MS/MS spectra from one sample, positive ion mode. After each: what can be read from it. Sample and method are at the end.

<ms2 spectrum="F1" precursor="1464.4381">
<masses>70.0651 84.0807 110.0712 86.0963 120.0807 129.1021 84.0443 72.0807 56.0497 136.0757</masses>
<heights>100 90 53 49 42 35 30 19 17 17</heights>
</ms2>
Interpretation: Low-mass fragments fit 136.0757 C8H10NO+, 110.0712 C5H8N3+, 86.0963 C5H12N+, 84.0807 C5H10N+, 84.0443 C4H6NO+, 72.0807 C4H10N+, 70.0651 C4H8N+, 56.0497 C3H6N+. No formula scored well. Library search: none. It comes off at 4.8 min.

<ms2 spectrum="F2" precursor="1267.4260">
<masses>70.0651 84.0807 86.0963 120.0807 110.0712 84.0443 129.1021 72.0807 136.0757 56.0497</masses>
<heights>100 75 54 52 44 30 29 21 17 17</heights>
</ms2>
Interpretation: Low-mass fragments fit 136.0757 C8H10NO+, 110.0712 C5H8N3+, 86.0963 C5H12N+, 84.0807 C5H10N+, 84.0443 C4H6NO+, 72.0807 C4H10N+, 70.0651 C4H8N+, 56.0497 C3H6N+. No formula scored well. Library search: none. It comes off at 4.8 min.

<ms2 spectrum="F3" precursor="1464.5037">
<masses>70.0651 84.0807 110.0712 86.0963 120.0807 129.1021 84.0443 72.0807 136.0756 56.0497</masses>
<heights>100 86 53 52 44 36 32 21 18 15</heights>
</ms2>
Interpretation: Low-mass fragments fit 136.0756 C8H10NO+, 110.0712 C5H8N3+, 86.0963 C5H12N+, 84.0807 C5H10N+, 84.0443 C4H6NO+, 72.0807 C4H10N+, 70.0651 C4H8N+, 56.0497 C3H6N+. No formula scored well. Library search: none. It comes off at 4.8 min.

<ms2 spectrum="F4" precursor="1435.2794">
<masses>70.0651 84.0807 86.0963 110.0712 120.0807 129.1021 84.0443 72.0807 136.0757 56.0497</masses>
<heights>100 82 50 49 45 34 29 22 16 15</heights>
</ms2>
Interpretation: Low-mass fragments fit 136.0757 C8H10NO+, 110.0712 C5H8N3+, 86.0963 C5H12N+, 84.0807 C5H10N+, 84.0443 C4H6NO+, 72.0807 C4H10N+, 70.0651 C4H8N+, 56.0497 C3H6N+. No formula scored well. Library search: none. It comes off at 4.8 min.

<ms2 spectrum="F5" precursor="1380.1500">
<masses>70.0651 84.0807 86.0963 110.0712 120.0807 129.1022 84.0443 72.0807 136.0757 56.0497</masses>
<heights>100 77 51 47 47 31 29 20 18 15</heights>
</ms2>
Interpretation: Low-mass fragments fit 136.0757 C8H10NO+, 110.0712 C5H8N3+, 86.0963 C5H12N+, 84.0807 C5H10N+, 84.0443 C4H6NO+, 72.0807 C4H10N+, 70.0651 C4H8N+, 56.0497 C3H6N+. No formula scored well. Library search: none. It comes off at 4.9 min.

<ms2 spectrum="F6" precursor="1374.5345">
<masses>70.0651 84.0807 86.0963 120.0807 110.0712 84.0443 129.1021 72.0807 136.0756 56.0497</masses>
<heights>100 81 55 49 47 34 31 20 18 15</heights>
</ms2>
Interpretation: Low-mass fragments fit 136.0756 C8H10NO+, 110.0712 C5H8N3+, 86.0963 C5H12N+, 84.0807 C5H10N+, 84.0443 C4H6NO+, 72.0807 C4H10N+, 70.0651 C4H8N+, 56.0497 C3H6N+. No formula scored well. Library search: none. It comes off at 4.9 min.

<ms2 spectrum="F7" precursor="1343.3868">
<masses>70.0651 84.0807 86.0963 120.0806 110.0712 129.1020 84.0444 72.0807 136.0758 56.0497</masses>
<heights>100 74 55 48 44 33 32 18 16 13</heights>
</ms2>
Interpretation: Low-mass fragments fit 136.0758 C8H10NO+, 110.0712 C5H8N3+, 86.0963 C5H12N+, 84.0807 C5H10N+, 84.0444 C4H6NO+, 72.0807 C4H10N+, 70.0651 C4H8N+, 56.0497 C3H6N+. No formula scored well. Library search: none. It comes off at 4.9 min.

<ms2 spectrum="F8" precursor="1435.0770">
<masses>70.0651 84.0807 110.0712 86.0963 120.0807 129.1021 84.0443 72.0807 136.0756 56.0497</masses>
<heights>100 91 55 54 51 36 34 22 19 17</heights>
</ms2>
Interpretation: Low-mass fragments fit 136.0756 C8H10NO+, 110.0712 C5H8N3+, 86.0963 C5H12N+, 84.0807 C5H10N+, 84.0443 C4H6NO+, 72.0807 C4H10N+, 70.0651 C4H8N+, 56.0497 C3H6N+. No formula scored well. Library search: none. It comes off at 4.9 min.

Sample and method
Organism or sample type: Mus musculus
Instrument: Q Exactive
Preparation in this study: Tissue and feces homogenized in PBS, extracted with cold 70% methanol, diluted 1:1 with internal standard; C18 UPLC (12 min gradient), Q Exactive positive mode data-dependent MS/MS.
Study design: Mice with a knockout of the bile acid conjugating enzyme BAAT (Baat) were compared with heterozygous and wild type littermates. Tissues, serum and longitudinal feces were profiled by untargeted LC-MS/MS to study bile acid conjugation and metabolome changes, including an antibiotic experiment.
Material: liver
Extract: 70% methanol
Study: BAAT knockout mouse metabolome
Tags: Mouse, bile acid, BAAT
